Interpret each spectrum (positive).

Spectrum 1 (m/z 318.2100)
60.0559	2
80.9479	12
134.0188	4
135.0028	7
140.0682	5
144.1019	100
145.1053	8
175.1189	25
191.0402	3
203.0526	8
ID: Ranked ion formulas (unconfirmed): C16H32NO3S+ 0.24. RT 0.3 min.

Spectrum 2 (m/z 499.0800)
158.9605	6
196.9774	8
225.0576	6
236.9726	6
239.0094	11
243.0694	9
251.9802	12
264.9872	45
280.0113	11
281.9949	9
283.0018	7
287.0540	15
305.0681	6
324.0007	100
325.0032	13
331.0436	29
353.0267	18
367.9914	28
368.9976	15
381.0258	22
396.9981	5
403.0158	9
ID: Probably not a sample metabolite as such: iron adduct ion, FeC16H29NO11S+. RT 0.4 min.

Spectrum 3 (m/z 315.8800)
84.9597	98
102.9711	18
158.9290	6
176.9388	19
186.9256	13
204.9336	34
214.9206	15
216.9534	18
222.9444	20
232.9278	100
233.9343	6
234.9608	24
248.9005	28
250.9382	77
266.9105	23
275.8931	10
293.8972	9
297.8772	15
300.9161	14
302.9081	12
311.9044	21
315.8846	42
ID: Reads as inorganic or metal-containing ion. RT 0.2 min.

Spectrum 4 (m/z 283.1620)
80.9478	5
96.9217	8
98.9189	7
140.0682	56	C5H11NNaO2+
141.0718	3
164.9302	3
166.0837	100	C7H13NNaO2+
167.0873	9
283.1618	15	precursor
ID: C12H24N2NaO4+; most likely C12H24N2O4 as [M+Na]+. No structure assigned. This ion alone may not settle the call. RT 0.3 min.

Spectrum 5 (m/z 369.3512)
57.0708	17	C4H9+
69.0707	22	C5H9+
71.0863	18	C5H11+
81.0699	58	C6H9+
83.0855	30	C6H11+
95.0863	52	C7H11+
97.1013	25	C7H13+
107.0864	19	C8H11+
109.1013	53	C8H13+
121.1026	23
123.1181	22
133.1030	19
135.1166	60	C10H15+
147.1169	95	C11H15+
149.1344	19
161.1345	80
175.1506	36
189.1666	17
203.1830	17
215.1828	17
259.2456	18
369.3513	100	precursor
ID: Tentatively 5-beta-cholestan-3-beta,6-beta-diol, CC(C)CCCC(C)C1CCC2C3CC(O)C4CC(O)CCC4(C)C3CCC12C or a related isomer (C27H48O2, [M+H-2H2O]+). RT 0.0 min.
Structure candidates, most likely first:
Cholesterol, CC(C)CCCC(C)C1CCC2C3CC=C4CC(O)CCC4(C)C3CCC12C as [M+H-H2O]+ 30%
5-beta-cholestan-3-beta,6-beta-diol, CC(C)CCCC(C)C1CCC2C3CC(O)C4CC(O)CCC4(C)C3CCC12C as [M+H-2H2O]+ 5%
other 65%

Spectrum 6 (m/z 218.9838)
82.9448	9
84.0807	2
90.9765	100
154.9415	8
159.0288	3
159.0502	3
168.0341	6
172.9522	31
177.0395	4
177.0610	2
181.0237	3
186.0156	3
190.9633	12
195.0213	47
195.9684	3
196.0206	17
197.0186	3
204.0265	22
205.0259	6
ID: Best ion formula, uncertain: C7H4N2NaO3S+. This scan alone may not settle the call. Some main peaks are unassigned, so the spectrum may be mixed. RT 0.2 min.

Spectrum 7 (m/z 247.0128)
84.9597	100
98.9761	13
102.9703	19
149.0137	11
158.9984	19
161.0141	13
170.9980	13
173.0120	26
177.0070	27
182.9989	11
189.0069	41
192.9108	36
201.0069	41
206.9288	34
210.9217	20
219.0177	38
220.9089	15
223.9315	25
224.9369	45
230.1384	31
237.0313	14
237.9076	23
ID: Neutral losses: CO to 219.0177, CH2O2 to 201.0069, C2H2O3 to 173.0120, C6H10O5 to 84.9597. RT 0.2 min.

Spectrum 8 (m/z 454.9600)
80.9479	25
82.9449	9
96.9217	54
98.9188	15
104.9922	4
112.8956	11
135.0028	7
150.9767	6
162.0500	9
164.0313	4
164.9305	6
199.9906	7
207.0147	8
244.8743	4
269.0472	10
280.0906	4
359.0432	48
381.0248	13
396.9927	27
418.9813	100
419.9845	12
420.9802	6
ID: Reads as inorganic or metal-containing ion. RT 0.3 min.

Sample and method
Species: Homo sapiens
Acquired on: Q Exactive
Preparation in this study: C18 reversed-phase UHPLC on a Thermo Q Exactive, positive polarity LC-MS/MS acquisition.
Material: blood plasma
Method: C18 RP-UHPLC, positive mode, Q Exactive
Title: ONR HumanStudy
Repository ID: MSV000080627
